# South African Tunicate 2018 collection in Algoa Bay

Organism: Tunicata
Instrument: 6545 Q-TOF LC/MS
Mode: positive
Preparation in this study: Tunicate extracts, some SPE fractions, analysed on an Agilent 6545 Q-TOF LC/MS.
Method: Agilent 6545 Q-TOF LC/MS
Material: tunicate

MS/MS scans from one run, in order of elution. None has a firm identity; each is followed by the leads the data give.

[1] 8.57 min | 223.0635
71.0297 : 16 / 73.0462 : 16 / 75.0258 : 100 C3H7S+ / 77.0371 : 14 / 90.9650 : 13 / 91.0549 : 10 C7H7+ / 102.9667 : 12 C3H3S2+ / 106.9784 : 10 / 115.0011 : 51 / 118.0227 : 17 / 118.9984 : 46 C4H7S2+ / 160.9514 : 8 / 178.0783 : 14 / 193.0860 : 11
-> Likely Trithioacetone, CC1(C)SC(C)(C)SC(C)(C)S1 (C9H18S3, [M+H]+).
Possible structures for C9H18S3 [M+H]+ (probability): 0.74 Trithioacetone, CC1(C)SC(C)(C)SC(C)(C)S1; 0.26 not listed

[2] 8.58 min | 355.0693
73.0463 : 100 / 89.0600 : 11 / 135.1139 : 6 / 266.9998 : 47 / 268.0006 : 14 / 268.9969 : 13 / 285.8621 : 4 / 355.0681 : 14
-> Reads as siloxane background ion.

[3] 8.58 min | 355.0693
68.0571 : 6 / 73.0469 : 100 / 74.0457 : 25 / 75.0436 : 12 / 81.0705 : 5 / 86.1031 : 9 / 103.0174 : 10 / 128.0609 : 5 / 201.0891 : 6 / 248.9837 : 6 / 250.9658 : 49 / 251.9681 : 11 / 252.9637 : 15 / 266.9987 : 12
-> Reads as siloxane background ion.
